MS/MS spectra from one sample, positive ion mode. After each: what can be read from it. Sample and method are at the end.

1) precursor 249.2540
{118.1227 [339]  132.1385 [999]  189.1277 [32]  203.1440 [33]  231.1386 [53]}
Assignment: By mass alone: 132.1385 C7H18NO+, 118.1227 C6H16NO+. tR 25.5 min.

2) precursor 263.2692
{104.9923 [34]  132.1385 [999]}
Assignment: Tentative composition C14H35N2O2+. tR 25.6 min.
Peaks: 132.1385: C7H18NO+ (loss of C7H17NO)

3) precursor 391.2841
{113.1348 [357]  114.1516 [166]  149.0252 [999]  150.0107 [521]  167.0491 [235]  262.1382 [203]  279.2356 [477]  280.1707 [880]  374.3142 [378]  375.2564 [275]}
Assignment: C24H39O4+; most likely C24H38O4 as [M+H]+. No structure assigned. Some main peaks are unassigned, so the spectrum may be mixed. tR 25.6 min.

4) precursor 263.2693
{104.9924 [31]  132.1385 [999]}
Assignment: Tentative composition C14H35N2O2+. tR 25.7 min.
Peaks: 132.1385: C7H18NO+ (loss of C7H17NO)

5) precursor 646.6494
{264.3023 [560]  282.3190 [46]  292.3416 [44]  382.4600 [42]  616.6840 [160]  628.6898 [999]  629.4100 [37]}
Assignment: Ion formula C43H84NO2+; adduct and structure open. A better scan would help confirm this. Some main peaks are unassigned, so the spectrum may be mixed. tR 25.7 min.

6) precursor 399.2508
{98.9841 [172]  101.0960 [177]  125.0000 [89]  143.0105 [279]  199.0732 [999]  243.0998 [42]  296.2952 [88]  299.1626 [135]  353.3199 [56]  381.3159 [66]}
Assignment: Likely Tri(butoxyethyl)phosphate, CCCCOCCOP(=O)(OCCOCCCC)OCCOCCCC or a close isomer (C18H39O7P, [M+H]+). Likely class: Organic phosphoric acids and derivatives. tR 26.0 min.
Peaks: 299.1626: C12H28O6P+ (loss of C6H12O); 243.0998: C8H20O6P+ (loss of C10H20O); 199.0732: C6H16O5P+; 143.0105: C2H8O5P+; 125.0000: C2H6O4P+; 101.0960: C6H13O+; 98.9841: H4O4P+
Structure candidates for C18H39O7P [M+H]+, most likely first: Tri(butoxyethyl)phosphate, CCCCOCCOP(=O)(OCCOCCCC)OCCOCCCC 41%; something else 59%

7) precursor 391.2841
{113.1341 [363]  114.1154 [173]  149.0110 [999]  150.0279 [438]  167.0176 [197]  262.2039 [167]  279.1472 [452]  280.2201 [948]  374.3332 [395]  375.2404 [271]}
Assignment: Tentative composition C24H39O4+. Some main peaks are unassigned, so the spectrum may be mixed. tR 26.0 min.

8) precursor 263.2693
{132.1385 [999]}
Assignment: Tentative composition C14H35N2O2+. tR 26.1 min.
Peaks: 132.1385: C7H18NO+ (loss of C7H17NO)

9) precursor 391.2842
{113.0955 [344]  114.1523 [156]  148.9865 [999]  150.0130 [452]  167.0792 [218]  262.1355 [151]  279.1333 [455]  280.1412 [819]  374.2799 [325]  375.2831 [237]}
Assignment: Tentative composition C24H39O4+. Some main peaks are unassigned, so the spectrum may be mixed. tR 26.1 min.

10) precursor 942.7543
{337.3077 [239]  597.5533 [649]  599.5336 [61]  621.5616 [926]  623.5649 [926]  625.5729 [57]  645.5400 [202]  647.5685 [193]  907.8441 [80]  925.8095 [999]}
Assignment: Tentative composition C61H100NO6+. tR 26.1 min.

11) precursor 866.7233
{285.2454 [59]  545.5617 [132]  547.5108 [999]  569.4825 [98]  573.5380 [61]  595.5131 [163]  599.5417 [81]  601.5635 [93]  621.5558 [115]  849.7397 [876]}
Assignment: Tentative composition C55H96NO6+. tR 26.2 min.

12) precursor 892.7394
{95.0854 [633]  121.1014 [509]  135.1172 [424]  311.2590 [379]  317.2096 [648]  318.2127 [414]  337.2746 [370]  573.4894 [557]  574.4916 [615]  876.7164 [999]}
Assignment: Ion formula C57H98NO6+; adduct and structure open. Likely class: Glycerolipids. tR 26.2 min.
Peaks: 573.4894: C37H65O4+; 337.2746: C21H37O3+; 311.2590: C19H35O3+; 135.1172: C10H15+; 121.1014: C9H13+; 95.0854: C7H11+

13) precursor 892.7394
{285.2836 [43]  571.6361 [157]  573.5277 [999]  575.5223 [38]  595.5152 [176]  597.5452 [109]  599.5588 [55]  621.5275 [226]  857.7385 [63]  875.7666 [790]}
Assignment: Tentative composition C57H98NO6+. tR 26.2 min.
Peaks: 597.5452: C37H73O5+; 573.5277: C41H67N+•

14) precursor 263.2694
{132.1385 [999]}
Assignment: Tentative composition C14H35N2O2+. tR 26.3 min.
Peaks: 132.1385: C7H18NO+ (loss of C7H17NO)

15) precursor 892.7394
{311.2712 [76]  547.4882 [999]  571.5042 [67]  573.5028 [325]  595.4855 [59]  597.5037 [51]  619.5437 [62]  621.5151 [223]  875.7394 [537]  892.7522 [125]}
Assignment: Tentative composition C57H98NO6+. A better scan would help confirm this. tR 26.4 min.
Peaks: 875.7394: C57H97NO5+•; 619.5437: C43H71O2+; 573.5028: C41H65O+; 547.4882: C39H63O+

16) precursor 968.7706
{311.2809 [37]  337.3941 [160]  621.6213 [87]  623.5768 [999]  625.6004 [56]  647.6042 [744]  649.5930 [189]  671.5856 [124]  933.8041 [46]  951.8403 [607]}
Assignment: Tentative composition C63H102NO6+. tR 26.4 min.

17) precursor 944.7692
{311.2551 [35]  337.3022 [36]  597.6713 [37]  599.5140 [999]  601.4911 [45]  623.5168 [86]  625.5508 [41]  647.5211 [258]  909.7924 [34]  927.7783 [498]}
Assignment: Tentative composition C61H102NO6+. tR 26.5 min.
Peaks: 623.5168: C45H67O+

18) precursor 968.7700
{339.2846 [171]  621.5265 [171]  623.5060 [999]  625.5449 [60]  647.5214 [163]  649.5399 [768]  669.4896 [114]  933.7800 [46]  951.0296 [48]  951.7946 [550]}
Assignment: Ion formula C63H102NO6+; adduct and structure open. Likely class: Glycerolipids. A better scan would help confirm this. tR 26.5 min.
Peaks: 669.4896: C45H65O4+; 649.5399: C40H73O6+; 647.5214: C47H67O+; 621.5265: C42H69O3+

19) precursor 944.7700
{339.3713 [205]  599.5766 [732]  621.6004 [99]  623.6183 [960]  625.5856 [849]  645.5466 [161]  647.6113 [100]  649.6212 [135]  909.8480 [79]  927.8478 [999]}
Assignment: Tentative composition C61H102NO6+. tR 26.7 min.

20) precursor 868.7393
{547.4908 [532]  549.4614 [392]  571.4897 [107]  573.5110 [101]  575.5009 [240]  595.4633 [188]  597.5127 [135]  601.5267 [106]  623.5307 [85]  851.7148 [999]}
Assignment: C55H98NO6+; most likely C55H94O6 as [M+NH4]+. No structure assigned. tR 26.7 min.

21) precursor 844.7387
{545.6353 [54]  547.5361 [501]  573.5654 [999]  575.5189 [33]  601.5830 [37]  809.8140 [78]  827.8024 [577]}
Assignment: Ion formula C53H98NO6+; adduct and structure open. A better scan would help confirm this. tR 26.7 min.

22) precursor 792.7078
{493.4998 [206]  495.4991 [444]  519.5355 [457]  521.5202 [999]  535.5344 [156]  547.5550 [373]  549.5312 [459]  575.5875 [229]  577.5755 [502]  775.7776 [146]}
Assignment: Ion formula C49H94NO6+; adduct and structure open. A better scan would help confirm this. tR 26.8 min.

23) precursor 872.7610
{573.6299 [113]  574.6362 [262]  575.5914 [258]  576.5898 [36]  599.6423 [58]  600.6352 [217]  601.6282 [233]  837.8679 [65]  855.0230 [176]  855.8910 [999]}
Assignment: Ion formula C55H100NO6+; adduct and structure open. What was isolated is the M+2 isotope of that ion. tR 26.8 min.

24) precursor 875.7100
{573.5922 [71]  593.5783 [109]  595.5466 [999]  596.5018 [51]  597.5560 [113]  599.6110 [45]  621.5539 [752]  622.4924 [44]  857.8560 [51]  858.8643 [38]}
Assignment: Tentative composition C55H96NaO6+. tR 26.8 min.
Peaks: 595.5466: C41H71O2+

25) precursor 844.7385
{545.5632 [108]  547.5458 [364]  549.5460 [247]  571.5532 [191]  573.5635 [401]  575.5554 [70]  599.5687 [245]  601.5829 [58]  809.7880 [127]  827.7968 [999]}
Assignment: Tentative composition C53H98NO6+. tR 26.8 min.

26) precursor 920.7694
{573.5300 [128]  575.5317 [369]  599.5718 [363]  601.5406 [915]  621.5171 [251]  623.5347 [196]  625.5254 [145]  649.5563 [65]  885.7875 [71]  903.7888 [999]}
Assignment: Tentative composition C59H102NO6+. tR 26.9 min.

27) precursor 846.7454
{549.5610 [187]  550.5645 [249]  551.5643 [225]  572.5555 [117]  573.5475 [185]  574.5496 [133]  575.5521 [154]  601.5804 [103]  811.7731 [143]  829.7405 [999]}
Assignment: Tentative composition C53H98NO6+. What was isolated is the M+2 isotope of that ion. tR 26.9 min.

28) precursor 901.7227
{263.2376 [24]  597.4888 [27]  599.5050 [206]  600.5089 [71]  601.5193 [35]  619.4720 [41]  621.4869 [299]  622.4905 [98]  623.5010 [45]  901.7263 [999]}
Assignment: Tentative composition C57H98NaO6+. tR 26.9 min.
Peaks: 901.7263: C57H98NaO6+ (precursor); 623.5010: C39H68NaO4+; 599.5050: C39H67O4+; 597.4888: C39H65O4+; 263.2376: C18H31O+

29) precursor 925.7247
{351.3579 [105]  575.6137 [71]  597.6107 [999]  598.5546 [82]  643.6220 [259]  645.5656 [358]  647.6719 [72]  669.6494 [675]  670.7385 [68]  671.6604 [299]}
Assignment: Ion formula C59H98NaO6+; adduct and structure open. A better scan would help confirm this. tR 26.9 min.

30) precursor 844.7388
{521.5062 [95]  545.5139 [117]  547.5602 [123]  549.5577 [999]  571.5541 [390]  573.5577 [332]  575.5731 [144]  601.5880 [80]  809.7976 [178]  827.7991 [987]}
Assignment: Ion formula C53H98NO6+; adduct and structure open. A better scan would help confirm this. tR 27.0 min.

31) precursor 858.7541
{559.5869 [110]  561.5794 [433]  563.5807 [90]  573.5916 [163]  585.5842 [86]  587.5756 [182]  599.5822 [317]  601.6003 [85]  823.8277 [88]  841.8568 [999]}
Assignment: Tentative composition C54H100NO6+. A better scan would help confirm this. tR 27.1 min.

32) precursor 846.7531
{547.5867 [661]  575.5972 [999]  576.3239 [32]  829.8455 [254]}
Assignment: Tentative composition C53H100NO6+. A better scan would help confirm this. tR 27.2 min.

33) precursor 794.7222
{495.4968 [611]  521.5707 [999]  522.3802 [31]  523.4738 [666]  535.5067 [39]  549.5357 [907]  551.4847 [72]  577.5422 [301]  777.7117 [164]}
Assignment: Tentative composition C49H96NO6+. tR 27.2 min.

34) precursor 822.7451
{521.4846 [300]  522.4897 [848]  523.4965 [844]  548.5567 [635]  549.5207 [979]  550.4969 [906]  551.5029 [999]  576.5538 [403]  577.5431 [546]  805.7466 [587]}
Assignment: Tentative composition C51H98NO6+. What was isolated is the M+2 isotope of that ion. tR 27.2 min.

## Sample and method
Source: Homo sapiens
Instrument: LTQ Velos ETD
Run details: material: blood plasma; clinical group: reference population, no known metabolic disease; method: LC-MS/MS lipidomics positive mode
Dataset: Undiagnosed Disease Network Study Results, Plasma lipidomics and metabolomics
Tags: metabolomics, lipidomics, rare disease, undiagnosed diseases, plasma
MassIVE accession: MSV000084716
